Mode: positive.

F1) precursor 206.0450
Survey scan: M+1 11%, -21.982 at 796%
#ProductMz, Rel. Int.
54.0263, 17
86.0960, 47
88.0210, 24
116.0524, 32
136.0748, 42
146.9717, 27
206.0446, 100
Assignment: Likely choline sulfate, C[N+](C)(C)CCOS(=O)(=O)[O-] (C5H13NO4S, [M+Na]+). Likely class: Organic sulfuric acids and derivatives. (p = 0.79). Retention 4.9 min. CE 35.
Fragment ions: 206.0446: C5H13NNaO4S+ (precursor); 146.9717: C2H4NaO4S+; 88.0210: C3H6NS+; 86.0960: C5H12N+
Structure candidates for C5H13NO4S [M+Na]+, most likely first: 0.79 choline sulfate, C[N+](C)(C)CCOS(=O)(=O)[O-]; 0.21 something else

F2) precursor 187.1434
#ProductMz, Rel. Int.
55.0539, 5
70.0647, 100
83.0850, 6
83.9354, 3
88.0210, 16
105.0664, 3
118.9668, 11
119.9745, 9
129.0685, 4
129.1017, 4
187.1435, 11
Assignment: Ion C9H19N2O2+, likely [M+H]+ of C9H18N2O2; structure open. (p = 0.75) The spectrum may be mixed. Retention 4.9 min. CE 35.
Fragment ions: 187.1435: C9H19N2O2+ (precursor); 83.0850: C6H11+; 70.0647: C4H8N+; 55.0539: C4H7+

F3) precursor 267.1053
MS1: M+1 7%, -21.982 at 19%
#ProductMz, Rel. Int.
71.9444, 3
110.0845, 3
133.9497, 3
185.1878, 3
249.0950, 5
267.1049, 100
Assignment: The ion is C9H16N4NaO4+. Another ion of the same compound would help confirm this. Retention 5.0 min. CE 35.

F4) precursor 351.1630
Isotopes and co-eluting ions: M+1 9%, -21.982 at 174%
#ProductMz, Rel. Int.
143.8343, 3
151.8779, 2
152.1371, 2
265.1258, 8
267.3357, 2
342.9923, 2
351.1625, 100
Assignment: The ion is C14H24N4NaO5+. Another ion of the same compound would help confirm this. Retention 5.0 min. CE 35.

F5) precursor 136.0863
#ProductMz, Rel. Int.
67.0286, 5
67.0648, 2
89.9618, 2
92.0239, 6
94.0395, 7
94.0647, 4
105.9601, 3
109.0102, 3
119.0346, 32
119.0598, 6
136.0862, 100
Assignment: Ion C7H10N3+, likely [M+H]+ of C7H9N3; structure open. The spectrum may be mixed. Retention 5.0 min. CE 35.

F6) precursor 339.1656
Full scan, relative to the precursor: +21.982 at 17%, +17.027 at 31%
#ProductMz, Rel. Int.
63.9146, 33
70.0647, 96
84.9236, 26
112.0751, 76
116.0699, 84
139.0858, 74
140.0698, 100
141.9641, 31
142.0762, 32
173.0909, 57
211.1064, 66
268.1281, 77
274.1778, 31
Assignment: Best ion formula, uncertain: C15H23N4O5+. A better scan would help confirm this. (p = 0.72). Retention 5.0 min. CE 35.
Fragment ions: 268.1281: C12H18N3O4+; 211.1064: C10H15N2O3+; 173.0909: C7H13N2O3+; 140.0698: C7H10NO2+; 139.0858: C7H11N2O+; 116.0699: C5H10NO2+; 112.0751: C6H10NO+; 70.0647: C4H8N+

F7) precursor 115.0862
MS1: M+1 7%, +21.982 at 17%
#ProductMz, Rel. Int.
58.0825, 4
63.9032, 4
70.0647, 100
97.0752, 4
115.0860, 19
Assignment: Ion C5H11N2O+, likely [M+H]+ of C5H10N2O; structure open. Likely class: Carboxylic acids and derivatives. (p = 0.74). Retention 5.0 min. CE 35.
Fragment ions: 115.0860: C5H11N2O+ (precursor); 70.0647: C4H8N+
Structure candidates, most likely first: 0.28 3-aminopiperidin-2-one, NC1CCCNC1=O as [M+H]+; 0.18 Ornithine, NCCCC(N)C(=O)O as [M+H-H2O]+; 0.54 something else

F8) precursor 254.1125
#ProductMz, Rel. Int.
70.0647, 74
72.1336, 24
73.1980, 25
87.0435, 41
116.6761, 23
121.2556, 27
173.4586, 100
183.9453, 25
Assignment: Ion C11H16N3O4+, likely [M+H]+ of C11H15N3O4; structure open. Some main peaks are unassigned, so the spectrum may be mixed. Retention 5.0 min. CE 35.

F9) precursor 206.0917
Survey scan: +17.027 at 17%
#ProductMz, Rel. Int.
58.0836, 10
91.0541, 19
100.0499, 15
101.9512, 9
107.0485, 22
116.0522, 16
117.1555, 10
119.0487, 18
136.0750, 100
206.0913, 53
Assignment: Tentatively phorbatopsin C, NC1=NC(=O)C(Cc2ccc(O)cc2)N1 or a related isomer (C10H11N3O2, [M+H]+). Likely class: Carboxylic acids and derivatives. (p = 0.51). Retention 5.0 min. CE 35.
Fragment ions: 206.0913: C10H12N3O2+ (precursor); 136.0750: C8H10NO+; 119.0487: C8H7O+; 107.0485: C7H7O+; 100.0499: C3H6N3O+; 91.0541: C7H7+
Structure candidates for C10H11N3O2 [M+H]+, most likely first: 0.40 phorbatopsin C, NC1=NC(=O)C(Cc2ccc(O)cc2)N1; 0.20 O=C1NN=CC(Cc2ccc(O)cc2)N1; 0.40 something else

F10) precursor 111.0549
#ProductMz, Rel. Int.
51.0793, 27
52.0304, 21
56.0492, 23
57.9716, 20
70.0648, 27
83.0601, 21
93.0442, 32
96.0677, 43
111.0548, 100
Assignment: Ion C5H7N2O+, likely [M+H]+ of C5H6N2O; structure open. The spectrum may be mixed. Retention 5.0 min. CE 35.

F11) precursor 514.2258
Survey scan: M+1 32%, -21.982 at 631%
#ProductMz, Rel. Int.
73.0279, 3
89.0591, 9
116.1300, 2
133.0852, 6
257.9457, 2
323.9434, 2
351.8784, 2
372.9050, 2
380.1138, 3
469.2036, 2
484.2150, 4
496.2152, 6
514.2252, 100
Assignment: Best ion formula, uncertain: C23H33N5NaO7+. A better scan would help confirm this. (p = 0.71). Retention 5.1 min. CE 35.
Fragment ions: 514.2252: C23H33N5NaO7+ (precursor); 496.2152: C23H31N5NaO6+; 484.2150: C22H31N5NaO6+; 469.2036: C22H30N4NaO6+; 133.0852: C6H13O3+; 89.0591: C4H9O2+; 73.0279: C3H5O2+

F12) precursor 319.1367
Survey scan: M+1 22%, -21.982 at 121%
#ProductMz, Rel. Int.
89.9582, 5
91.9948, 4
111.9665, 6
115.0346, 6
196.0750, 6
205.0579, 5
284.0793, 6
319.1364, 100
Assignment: The ion is C13H20N4NaO4+. Another ion of the same compound would help confirm this. Retention 5.1 min. CE 35.

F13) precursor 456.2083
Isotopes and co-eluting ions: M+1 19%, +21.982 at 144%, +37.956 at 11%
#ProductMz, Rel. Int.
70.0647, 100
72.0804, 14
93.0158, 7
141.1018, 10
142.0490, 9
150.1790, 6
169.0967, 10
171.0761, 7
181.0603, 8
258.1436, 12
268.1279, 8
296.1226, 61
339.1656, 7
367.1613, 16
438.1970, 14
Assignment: Reads as metal adduct ion. (p = 0.64). Retention 5.1 min. CE 35.

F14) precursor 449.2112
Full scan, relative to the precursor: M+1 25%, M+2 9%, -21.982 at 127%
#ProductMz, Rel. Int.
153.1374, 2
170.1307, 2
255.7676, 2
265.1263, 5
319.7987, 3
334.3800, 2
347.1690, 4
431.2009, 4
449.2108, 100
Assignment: Best ion formula, uncertain: C18H30N6NaO6+. Another ion of the same compound would help confirm this. Retention 5.1 min. CE 35.

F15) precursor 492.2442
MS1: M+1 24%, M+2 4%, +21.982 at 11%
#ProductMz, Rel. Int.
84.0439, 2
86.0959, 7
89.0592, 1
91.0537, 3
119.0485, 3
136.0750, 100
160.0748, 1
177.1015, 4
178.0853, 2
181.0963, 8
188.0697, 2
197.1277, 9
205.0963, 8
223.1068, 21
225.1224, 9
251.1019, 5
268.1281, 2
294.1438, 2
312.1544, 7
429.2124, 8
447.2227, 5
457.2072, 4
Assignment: Ion C23H34N5O7+, likely [M+H]+ of C23H33N5O7; structure open. Likely class: Polypeptides. (p = 0.90). Retention 5.1 min. CE 35.
Fragment ions: 447.2227: C22H31N4O6+; 312.1544: C14H22N3O5+; 251.1019: C12H15N2O4+; 225.1224: C11H17N2O3+; 223.1068: C11H15N2O3+; 205.0963: C11H13N2O2+; 197.1277: C10H17N2O2+; 181.0963: C9H13N2O2+; 136.0750: C8H10NO+; 86.0959: C5H12N+
Structure candidates for C23H33N5O7 [M+H]+, most likely first: 0.14 CC(C)CC(NC(=O)C1CCC(=O)N1)C(=O)NC(CO)C(=O)NC(Cc1ccc(O)cc1)C(N)=O (in silico); 0.86 something else

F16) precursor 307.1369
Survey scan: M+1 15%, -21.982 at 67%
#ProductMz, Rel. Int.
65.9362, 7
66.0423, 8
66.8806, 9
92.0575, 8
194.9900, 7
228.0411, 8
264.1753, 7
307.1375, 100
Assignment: The ion is C12H20N4NaO4+. Another ion of the same compound would help confirm this. Retention 5.1 min. CE 35.

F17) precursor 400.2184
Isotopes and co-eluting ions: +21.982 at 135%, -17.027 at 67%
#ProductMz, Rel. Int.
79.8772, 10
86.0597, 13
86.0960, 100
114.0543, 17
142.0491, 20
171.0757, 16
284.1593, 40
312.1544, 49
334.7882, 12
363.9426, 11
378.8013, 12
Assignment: No formula scored well. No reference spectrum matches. Retention 5.1 min. CE 35.

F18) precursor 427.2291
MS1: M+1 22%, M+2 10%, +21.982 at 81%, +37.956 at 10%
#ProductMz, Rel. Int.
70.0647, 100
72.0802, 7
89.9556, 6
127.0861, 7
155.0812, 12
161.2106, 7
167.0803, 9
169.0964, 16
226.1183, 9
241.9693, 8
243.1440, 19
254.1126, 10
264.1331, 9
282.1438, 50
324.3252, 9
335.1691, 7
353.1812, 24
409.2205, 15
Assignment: Ion C18H31N6O6+, likely [M+H]+ of C18H30N6O6; structure open. (p = 0.74). Retention 5.1 min. CE 35.
Fragment ions: 335.1691: C16H23N4O4+; 282.1438: C13H20N3O4+; 264.1331: C13H18N3O3+; 254.1126: C11H16N3O4+; 243.1440: C10H19N4O3+; 226.1183: C10H16N3O3+; 169.0964: C8H13N2O2+; 167.0803: C8H11N2O2+; 155.0812: C7H11N2O2+; 127.0861: C6H11N2O+; 72.0802: C4H10N+; 70.0647: C4H8N+
Structure candidates for C18H30N6O6 [M+H]+, most likely first: 0.06 CC(NC(=O)C1CCCN1C(=O)C1CCCN1C(=O)C(N)CO)C(=O)NCC(N)=O (in silico); 0.05 CC(=O)NC(C)C(=O)NC(C)C(=O)N1CCCC1C(=O)NC(C)C(=O)NCC(N)=O (in silico); 0.89 something else

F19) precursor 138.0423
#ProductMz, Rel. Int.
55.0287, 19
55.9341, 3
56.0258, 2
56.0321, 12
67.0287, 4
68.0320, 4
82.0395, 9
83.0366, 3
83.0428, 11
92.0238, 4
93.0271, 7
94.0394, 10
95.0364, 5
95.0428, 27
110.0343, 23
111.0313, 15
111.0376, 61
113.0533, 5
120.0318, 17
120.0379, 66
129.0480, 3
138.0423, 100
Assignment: No formula scored well. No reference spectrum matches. The spectrum may be mixed. Retention 5.1 min. CE 35.

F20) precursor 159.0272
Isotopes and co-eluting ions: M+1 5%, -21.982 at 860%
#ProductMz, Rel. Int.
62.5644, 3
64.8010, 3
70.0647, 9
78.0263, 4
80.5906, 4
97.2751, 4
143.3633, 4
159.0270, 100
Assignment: The ion is C5H4N4NaO+. Another ion of the same compound would help confirm this. Retention 5.1 min. CE 35.

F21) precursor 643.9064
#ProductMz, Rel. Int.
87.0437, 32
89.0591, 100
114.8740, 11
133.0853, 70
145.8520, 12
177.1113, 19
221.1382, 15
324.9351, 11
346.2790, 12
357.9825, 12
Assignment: No formula scored well. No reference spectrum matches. The spectrum may be mixed. Retention 5.1 min. CE 35.

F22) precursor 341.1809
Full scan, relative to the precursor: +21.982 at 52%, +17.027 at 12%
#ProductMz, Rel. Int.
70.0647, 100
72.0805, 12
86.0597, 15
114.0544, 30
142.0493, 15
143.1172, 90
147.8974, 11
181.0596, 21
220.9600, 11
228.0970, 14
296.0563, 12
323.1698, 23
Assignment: Best ion formula, uncertain: C15H25N4O5+. (p = 0.68). Retention 5.1 min. CE 35.
Fragment ions: 323.1698: C15H23N4O4+; 228.0970: C9H14N3O4+; 181.0596: C8H9N2O3+; 143.1172: C7H15N2O+; 142.0493: C6H8NO3+; 114.0544: C5H8NO2+; 86.0597: C4H8NO+; 72.0805: C4H10N+; 70.0647: C4H8N+

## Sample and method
Species: Homo sapiens
Mass spectrometer: Obitrap ID-X Tribrid
Study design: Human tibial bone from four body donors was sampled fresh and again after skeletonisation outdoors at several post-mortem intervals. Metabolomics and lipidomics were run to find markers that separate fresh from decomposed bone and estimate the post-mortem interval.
Run details: time: 2-10 days (fresh, pre-placement); material: tibial bone; decomposition stage: Fresh; clinical group: deceased body donor; method: HILIC, positive ESI, metabolomics
Dataset: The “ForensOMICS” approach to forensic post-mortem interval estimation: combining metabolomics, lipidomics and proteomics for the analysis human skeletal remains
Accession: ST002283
